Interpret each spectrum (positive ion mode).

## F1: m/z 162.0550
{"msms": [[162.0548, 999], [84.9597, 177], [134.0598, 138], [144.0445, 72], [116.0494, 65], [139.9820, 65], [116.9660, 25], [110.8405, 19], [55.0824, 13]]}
Ion formula probably C9H8NO2+. Eluted at 109 s.

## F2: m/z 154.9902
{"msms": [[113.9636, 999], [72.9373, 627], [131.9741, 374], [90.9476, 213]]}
Reads as inorganic or metal-containing ion. Eluted at 110 s.

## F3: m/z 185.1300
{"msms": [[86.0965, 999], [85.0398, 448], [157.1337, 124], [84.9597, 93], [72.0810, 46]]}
Likely formula C9H16N2O2 ([M+H]+, ion C9H17N2O2+). Eluted at 120 s.
Fragment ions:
  72.0810: C4H10N+
  85.0398: C3H5N2O+
  86.0965: C5H12N+
  157.1337: C8H17N2O+

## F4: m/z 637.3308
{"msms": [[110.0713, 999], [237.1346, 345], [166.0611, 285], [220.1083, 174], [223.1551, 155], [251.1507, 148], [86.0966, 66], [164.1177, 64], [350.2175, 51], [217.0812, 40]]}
Low-mass fragments fit 164.1177 C9H14N3+, 110.0713 C5H8N3+, 86.0966 C5H12N+. Commonly read as 110.0713 (histidine immonium), though other structures fit. Eluted at 121 s.

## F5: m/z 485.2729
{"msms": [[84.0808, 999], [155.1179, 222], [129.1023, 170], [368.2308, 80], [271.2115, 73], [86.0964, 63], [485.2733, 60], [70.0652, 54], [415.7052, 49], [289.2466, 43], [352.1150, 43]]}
Low-mass fragments fit 155.1179 C8H15N2O+, 129.1023 C6H13N2O+, 86.0964 C5H12N+, 84.0808 C5H10N+, 70.0652 C4H8N+. Commonly read as 84.0808 (lysine or pipecolate immonium), though other structures fit. Eluted at 122 s.

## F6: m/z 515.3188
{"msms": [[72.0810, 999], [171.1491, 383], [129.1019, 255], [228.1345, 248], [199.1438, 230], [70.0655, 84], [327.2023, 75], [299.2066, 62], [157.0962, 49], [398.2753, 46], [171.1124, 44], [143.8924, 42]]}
Likely formula C23H42N6O7 ([M+H]+, ion C23H43N6O7+). Eluted at 123 s.
Fragment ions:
  70.0655: C4H8N+
  72.0810: C4H10N+
  129.1019: C6H13N2O+
  171.1124: C8H15N2O2+
  171.1491: C9H19N2O+
  199.1438: C10H19N2O2+
  228.1345: C10H18N3O3+
  299.2066: C14H27N4O3+
  327.2023: C15H27N4O4+
  398.2753: C19H36N5O4+
Ranked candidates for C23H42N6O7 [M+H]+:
  0.13 CC(NC(=O)C(NC(=O)C(C)NC(=O)CNC(=O)C(NC(=O)C(N)C(C)C)C(C)C)C(C)C)C(=O)O (in silico)
  0.87 none of these

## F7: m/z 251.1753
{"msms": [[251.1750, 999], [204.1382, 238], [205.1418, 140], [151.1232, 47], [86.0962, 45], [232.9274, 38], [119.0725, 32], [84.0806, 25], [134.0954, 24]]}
Ion formula probably C14H23N2O2+. This scan alone may not settle the call. Eluted at 124 s.
Fragment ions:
  84.0806: C5H10N+
  86.0962: C5H12N+
  119.0725: C8H9N+•
  134.0954: C9H12N+
  151.1232: C9H15N2+
  204.1382: C13H18NO+
  251.1750: precursor

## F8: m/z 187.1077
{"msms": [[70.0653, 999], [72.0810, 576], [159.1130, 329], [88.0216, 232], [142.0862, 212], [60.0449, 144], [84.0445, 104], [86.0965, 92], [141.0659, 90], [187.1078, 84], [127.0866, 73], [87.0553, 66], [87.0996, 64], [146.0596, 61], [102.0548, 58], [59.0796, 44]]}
Likely formula C8H14N2O3 ([M+H]+, ion C8H15N2O3+). Eluted at 131 s.
Fragment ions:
  60.0449: C2H6NO+
  70.0653: C4H8N+
  72.0810: C4H10N+
  84.0445: C4H6NO+
  86.0965: C5H12N+
  87.0553: C3H7N2O+
  102.0548: C4H8NO2+
  127.0866: C6H11N2O+
  141.0659: C6H9N2O2+
  142.0862: C7H12NO2+
  159.1130: C7H15N2O2+
  187.1078: precursor
Ranked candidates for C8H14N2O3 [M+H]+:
  0.31 H-pro-ala-oh, CC(NC(=O)C1CCCN1)C(=O)O
  0.03 3-(hydroxymethyl)-6-propan-2-ylpiperazine-2,5-dione, CC(C)C1NC(=O)C(CO)NC1=O
  0.66 none of these

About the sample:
Species: Rattus norvegicus
Acquired on: Q Exactive
Study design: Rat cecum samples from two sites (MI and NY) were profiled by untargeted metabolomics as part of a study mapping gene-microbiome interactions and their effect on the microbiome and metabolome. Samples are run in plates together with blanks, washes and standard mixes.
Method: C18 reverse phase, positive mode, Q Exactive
Setting: site NY
Material: cecum
Extract: 50% MeOH
Data set: CMI - SEED - Cecum Metabolomics
Tags: rat, cecum, SEED, CMI
